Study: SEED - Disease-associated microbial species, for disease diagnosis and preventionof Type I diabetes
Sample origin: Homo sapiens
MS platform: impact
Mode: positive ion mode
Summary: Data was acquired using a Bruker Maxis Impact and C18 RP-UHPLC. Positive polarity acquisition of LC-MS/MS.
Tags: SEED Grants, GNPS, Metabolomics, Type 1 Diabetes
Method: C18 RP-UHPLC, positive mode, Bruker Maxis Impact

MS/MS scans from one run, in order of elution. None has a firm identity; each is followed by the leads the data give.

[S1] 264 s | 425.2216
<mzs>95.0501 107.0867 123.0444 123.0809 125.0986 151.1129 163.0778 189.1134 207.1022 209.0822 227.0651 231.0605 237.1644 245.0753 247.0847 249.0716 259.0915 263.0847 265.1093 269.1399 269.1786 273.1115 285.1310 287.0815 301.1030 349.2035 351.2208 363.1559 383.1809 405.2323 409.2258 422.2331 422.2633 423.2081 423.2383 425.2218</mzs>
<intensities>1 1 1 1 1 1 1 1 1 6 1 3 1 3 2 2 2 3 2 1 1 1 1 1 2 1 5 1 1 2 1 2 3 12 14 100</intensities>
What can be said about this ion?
Losses from the precursor: C2H2O3 to 351.2208. By mass alone: 107.0867 C8H11+.

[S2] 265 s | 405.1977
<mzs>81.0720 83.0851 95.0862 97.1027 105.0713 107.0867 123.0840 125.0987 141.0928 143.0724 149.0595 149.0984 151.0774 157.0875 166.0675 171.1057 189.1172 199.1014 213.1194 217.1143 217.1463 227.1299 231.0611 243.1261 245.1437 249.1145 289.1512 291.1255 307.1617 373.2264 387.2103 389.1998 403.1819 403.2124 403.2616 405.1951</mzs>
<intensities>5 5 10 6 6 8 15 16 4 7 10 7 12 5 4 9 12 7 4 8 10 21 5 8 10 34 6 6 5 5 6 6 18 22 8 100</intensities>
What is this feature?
By mass alone: 141.0928 C8H13O2+, 107.0867 C8H11+, 97.1027 C7H13+, 95.0862 C7H11+, 83.0851 C6H11+.

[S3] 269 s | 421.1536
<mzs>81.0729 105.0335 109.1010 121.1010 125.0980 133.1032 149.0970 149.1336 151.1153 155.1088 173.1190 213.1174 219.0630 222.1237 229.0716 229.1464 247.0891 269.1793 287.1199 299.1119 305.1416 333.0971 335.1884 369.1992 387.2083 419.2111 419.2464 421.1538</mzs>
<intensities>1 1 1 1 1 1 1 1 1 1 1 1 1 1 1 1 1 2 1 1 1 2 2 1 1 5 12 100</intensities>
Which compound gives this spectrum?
By mass alone: 149.1336 C11H17+, 125.0980 C8H13O+.

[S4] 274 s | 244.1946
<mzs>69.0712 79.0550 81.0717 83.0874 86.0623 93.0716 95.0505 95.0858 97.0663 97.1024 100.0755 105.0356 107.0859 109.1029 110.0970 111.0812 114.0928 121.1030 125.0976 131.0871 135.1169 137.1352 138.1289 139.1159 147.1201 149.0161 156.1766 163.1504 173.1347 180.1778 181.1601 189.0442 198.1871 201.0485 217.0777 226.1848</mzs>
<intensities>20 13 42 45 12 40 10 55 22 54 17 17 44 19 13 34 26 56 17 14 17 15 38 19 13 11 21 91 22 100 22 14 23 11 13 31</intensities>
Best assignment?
Losses from the precursor: H2O to 226.1848, CH2O2 to 198.1871, CH2O2 + H2O to 180.1778. By mass alone: 156.1766 C10H22N+, 138.1289 C9H16N+, 109.1029 C8H13+, 97.1024 C7H13+, 83.0874 C6H11+, 81.0717 C6H9+, 69.0712 C5H9+.

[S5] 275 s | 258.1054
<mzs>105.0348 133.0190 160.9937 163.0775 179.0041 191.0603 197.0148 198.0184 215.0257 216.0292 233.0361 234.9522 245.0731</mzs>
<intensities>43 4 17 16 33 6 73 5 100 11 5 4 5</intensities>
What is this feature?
Probably not a sample metabolite as such: calcium adduct ion, CaC10H20NO4+.

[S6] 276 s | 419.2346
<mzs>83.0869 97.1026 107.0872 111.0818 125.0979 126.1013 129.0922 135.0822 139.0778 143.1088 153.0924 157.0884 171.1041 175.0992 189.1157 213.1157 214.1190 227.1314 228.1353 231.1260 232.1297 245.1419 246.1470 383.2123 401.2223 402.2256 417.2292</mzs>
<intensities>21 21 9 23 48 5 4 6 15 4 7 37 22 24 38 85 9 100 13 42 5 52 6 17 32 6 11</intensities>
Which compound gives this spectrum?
Losses from the precursor: H2O to 401.2223, 2 H2O to 383.2123. By mass alone: 125.0979 C8H13O+, 107.0872 C8H11+, 97.1026 C7H13+, 83.0869 C6H11+. Tentative formulas, best first: C23H32FN2O4+ (97% of fragment height).

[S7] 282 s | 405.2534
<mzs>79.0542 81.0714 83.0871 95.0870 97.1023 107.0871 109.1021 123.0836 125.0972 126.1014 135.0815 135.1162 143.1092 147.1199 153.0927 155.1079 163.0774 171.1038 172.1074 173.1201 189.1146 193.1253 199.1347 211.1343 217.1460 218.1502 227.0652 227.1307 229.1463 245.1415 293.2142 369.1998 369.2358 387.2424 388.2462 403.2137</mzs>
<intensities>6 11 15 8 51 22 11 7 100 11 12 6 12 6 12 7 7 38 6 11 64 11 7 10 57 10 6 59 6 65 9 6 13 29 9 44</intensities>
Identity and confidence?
Best ion formula, uncertain: C20H37O8+.
Peak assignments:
  387.2424 C20H35O7+ (loss of H2O)
  293.2142 C18H29O3+ (loss of C2H8O5)
  245.1415 C12H21O5+ (loss of C8H16O3)
  229.1463 C12H21O4+ (loss of C8H16O4)
  227.1307 C12H19O4+ (loss of C8H18O4)
  217.1460 C11H21O4+ (loss of C9H16O4)
  211.1343 C12H19O3+ (loss of C8H18O5)
  199.1347 C11H19O3+
  163.0774 C10H11O2+
  155.1079 C9H15O2+
  153.0927 C9H13O2+
  135.1162 C10H15+
  135.0815 C9H11O+
  125.0972 C8H13O+
  109.1021 C8H13+
  107.0871 C8H11+
  97.1023 C7H13+
  95.0870 C7H11+
  83.0871 C6H11+
  81.0714 C6H9+
  79.0542 C6H7+

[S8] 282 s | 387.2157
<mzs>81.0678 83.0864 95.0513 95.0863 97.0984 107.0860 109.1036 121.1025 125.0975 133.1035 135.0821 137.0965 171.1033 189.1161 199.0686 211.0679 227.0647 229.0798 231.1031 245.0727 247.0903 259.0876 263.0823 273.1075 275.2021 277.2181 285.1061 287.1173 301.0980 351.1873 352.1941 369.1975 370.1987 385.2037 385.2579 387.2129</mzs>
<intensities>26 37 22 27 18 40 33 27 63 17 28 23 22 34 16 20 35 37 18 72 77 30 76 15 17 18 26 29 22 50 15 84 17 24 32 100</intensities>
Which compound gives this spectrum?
Best ion formula, uncertain: C21H32NaO5+. This ion alone may not settle the call. Much of the strong signal is not assigned to this ion.

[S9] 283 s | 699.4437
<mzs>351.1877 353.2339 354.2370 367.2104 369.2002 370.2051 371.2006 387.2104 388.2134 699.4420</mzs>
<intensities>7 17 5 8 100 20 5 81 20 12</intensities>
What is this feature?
Tentative formulas, best first: C41H64O7P+ (92% of fragment height); C36H63N2O11+ (89% of fragment height).

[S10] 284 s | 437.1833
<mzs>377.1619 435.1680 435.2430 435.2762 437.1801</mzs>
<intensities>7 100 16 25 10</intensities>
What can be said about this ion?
Ion formula C20H30NaO9+; adduct and structure open. This scan alone may not settle the call. Much of the strong signal is not assigned to this ion.

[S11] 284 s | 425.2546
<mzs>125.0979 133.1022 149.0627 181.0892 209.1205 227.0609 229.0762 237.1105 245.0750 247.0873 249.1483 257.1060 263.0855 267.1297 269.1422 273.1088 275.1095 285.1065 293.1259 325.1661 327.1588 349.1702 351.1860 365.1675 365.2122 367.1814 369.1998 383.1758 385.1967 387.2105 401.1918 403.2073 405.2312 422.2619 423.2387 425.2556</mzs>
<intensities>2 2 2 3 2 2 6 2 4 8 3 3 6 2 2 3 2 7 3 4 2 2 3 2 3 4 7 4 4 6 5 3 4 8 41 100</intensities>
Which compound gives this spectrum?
By mass alone: 125.0979 C8H13O+.

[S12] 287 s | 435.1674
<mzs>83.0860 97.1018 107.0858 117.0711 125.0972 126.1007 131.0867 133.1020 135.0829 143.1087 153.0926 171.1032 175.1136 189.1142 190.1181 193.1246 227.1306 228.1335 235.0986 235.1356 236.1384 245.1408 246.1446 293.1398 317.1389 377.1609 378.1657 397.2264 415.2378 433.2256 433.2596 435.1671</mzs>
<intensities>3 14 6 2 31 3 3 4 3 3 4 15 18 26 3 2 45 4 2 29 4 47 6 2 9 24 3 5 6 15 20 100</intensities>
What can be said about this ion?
By mass alone: 143.1087 C8H15O2+, 97.1018 C7H13+, 83.0860 C6H11+. Tentative formulas, best first: C22H27O9+ (83% of fragment height); C23H23N4O5+ (83% of fragment height).

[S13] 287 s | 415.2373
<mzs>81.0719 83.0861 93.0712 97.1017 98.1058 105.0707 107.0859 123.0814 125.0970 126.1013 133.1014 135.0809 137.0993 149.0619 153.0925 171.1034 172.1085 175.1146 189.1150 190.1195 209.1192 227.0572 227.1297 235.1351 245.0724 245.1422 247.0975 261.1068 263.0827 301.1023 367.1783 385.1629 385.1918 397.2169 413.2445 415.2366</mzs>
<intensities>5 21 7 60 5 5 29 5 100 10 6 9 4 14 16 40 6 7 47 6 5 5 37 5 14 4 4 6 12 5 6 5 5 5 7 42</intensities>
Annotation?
Best ion formula, uncertain: C21H35O8+.
Peak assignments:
  415.2366 C21H35O8+ precursor
  367.1783 C19H27O7+ (loss of C2H8O)
  235.1351 C14H19O3+ (loss of C7H16O5)
  227.1297 C12H19O4+ (loss of C9H16O4)
  227.0572 C10H11O6+ (loss of C11H24O2)
  209.1192 C12H17O3+
  171.1034 C9H15O3+
  153.0925 C9H13O2+
  135.0809 C9H11O+
  133.1014 C10H13+
  125.0970 C8H13O+
  123.0814 C8H11O+
  107.0859 C8H11+
  105.0707 C8H9+
  97.1017 C7H13+
  93.0712 C7H9+
  83.0861 C6H11+

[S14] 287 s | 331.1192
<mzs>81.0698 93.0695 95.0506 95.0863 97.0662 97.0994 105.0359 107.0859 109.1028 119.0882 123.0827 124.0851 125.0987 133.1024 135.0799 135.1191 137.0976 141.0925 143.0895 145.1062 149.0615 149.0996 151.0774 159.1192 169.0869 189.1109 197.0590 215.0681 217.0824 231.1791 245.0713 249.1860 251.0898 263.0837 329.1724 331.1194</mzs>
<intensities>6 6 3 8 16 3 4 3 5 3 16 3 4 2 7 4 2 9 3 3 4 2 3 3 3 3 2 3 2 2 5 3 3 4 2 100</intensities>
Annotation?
Best ion formula, uncertain: C18H19O6+. This scan alone may not settle the call.
Peak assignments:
  331.1194 C18H19O6+ precursor
  251.0898 C13H15O5+ (loss of C5H4O)
  215.0681 C13H11O3+ (loss of C5H8O3)
  197.0590 C13H9O2+ (loss of C5H10O4)
  169.0869 C9H13O3+ (loss of C9H6O3)
  151.0774 C9H11O2+ (loss of C9H8O4)
  149.0615 C9H9O2+ (loss of C9H10O4)
  141.0925 C8H13O2+ (loss of C10H6O4)
  137.0976 C9H13O+ (loss of C9H6O5)
  135.0799 C9H11O+ (loss of C9H8O5)
  133.1024 C10H13+ (loss of C8H6O6)
  109.1028 C8H13+
  107.0859 C8H11+
  97.0994 C7H13+
  97.0662 C6H9O+
  95.0863 C7H11+
  95.0506 C6H7O+
  93.0695 C7H9+
  81.0698 C6H9+

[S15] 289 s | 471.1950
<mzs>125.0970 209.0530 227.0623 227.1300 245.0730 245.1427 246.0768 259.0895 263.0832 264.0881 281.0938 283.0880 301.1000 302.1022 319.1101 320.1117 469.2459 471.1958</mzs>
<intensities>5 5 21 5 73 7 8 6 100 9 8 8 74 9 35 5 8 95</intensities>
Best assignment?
Tentative formulas, best first: C25H31N2O5S+ (96% of fragment height).

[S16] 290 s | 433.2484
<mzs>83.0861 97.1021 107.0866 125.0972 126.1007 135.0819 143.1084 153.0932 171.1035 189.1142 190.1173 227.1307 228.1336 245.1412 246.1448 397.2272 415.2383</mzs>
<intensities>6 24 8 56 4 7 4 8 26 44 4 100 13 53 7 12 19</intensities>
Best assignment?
Best ion formula, uncertain: C21H37O9+.
Peak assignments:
  397.2272 C21H33O7+ (loss of 2 H2O)
  245.1412 C12H21O5+ (loss of C9H16O4)
  227.1307 C12H19O4+
  189.1142 C9H17O4+
  171.1035 C9H15O3+
  143.1084 C8H15O2+
  135.0819 C9H11O+
  125.0972 C8H13O+
  107.0866 C8H11+
  97.1021 C7H13+
  83.0861 C6H11+
